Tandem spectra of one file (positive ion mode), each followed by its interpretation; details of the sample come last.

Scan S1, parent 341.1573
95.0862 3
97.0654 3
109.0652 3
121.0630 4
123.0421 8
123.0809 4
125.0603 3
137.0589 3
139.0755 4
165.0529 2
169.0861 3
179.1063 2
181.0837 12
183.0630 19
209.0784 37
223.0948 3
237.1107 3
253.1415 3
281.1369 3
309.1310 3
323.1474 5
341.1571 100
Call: C15H26NaO7+; most likely C15H26O7 as [M+Na]+. No structure assigned. (p = 0.75). RT = 4.8 min.
Annotated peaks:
m/z 95.0862 C7H11+
m/z 97.0654 C6H9O+
m/z 109.0652 C7H9O+
m/z 121.0630 C6H10NaO+
m/z 123.0421 C5H8NaO2+
m/z 123.0809 C8H11O+
m/z 125.0603 C7H9O2+
m/z 139.0755 C8H11O2+
m/z 165.0529 C7H10NaO3+
m/z 169.0861 C9H13O3+
m/z 179.1063 C11H15O2+
m/z 181.0837 C8H14NaO3+
m/z 183.0630 C7H12NaO4+
m/z 209.0784 C9H14NaO4+
m/z 223.0948 C10H16NaO4+
m/z 237.1107 C11H18NaO4+
m/z 253.1415 C12H22NaO4+ (loss of C3H4O3)
m/z 281.1369 C13H22NaO5+ (loss of C2H4O2)
m/z 309.1310 C14H22NaO6+ (loss of CH4O)
m/z 323.1474 C15H24NaO6+ (loss of H2O)
m/z 341.1571 C15H26NaO7+ precursor

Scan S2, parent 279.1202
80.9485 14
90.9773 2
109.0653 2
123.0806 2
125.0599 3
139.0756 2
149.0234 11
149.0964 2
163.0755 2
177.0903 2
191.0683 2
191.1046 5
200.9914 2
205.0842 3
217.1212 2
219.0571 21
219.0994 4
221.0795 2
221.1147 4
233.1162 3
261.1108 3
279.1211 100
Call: C13H20NaO5+; most likely C13H20O5 as [M+Na]+. No structure assigned. This scan alone may not settle the call. (p = 0.87). RT = 4.8 min.
Annotated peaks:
m/z 109.0653 C7H9O+
m/z 123.0806 C8H11O+
m/z 125.0599 C7H9O2+
m/z 139.0756 C8H11O2+
m/z 149.0234 C8H5O3+
m/z 149.0964 C10H13O+
m/z 163.0755 C10H11O2+
m/z 191.0683 C9H12NaO3+ (loss of C4H8O2)
m/z 191.1046 C10H16NaO2+ (loss of C3H4O3)
m/z 205.0842 C10H14NaO3+ (loss of C3H6O2)
m/z 217.1212 C12H18NaO2+ (loss of CH2O3)
m/z 219.0994 C11H16NaO3+ (loss of C2H4O2)
m/z 221.0795 C10H14NaO4+ (loss of C3H6O)
m/z 221.1147 C11H18NaO3+ (loss of C2H2O2)
m/z 233.1162 C12H18NaO3+ (loss of CH2O2)
m/z 261.1108 C13H18NaO4+ (loss of H2O)
m/z 279.1211 C13H20NaO5+ precursor

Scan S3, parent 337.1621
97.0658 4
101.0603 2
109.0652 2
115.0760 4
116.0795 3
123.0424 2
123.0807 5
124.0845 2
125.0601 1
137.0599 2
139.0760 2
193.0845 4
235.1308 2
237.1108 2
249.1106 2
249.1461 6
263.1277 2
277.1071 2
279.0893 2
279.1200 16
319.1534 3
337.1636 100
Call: C16H26NaO6+; most likely C16H26O6 as [M+Na]+. No structure assigned. (p = 0.84). RT = 4.9 min.
Annotated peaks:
m/z 97.0658 C6H9O+
m/z 101.0603 C5H9O2+
m/z 109.0652 C7H9O+
m/z 115.0760 C6H11O2+
m/z 123.0424 C5H8NaO2+
m/z 123.0807 C8H11O+
m/z 125.0601 C7H9O2+
m/z 137.0599 C8H9O2+
m/z 139.0760 C8H11O2+
m/z 193.0845 C9H14NaO3+
m/z 235.1308 C12H20NaO3+
m/z 237.1108 C11H18NaO4+
m/z 249.1106 C12H18NaO4+ (loss of C4H8O2)
m/z 249.1461 C13H22NaO3+ (loss of C3H4O3)
m/z 263.1277 C15H19O4+ (loss of CH7NaO2)
m/z 319.1534 C16H24NaO5+ (loss of H2O)
m/z 337.1636 C16H26NaO6+ precursor

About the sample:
Mass spectrometer: Q Exactive
Run type: blank
Method: positive mode
Dataset: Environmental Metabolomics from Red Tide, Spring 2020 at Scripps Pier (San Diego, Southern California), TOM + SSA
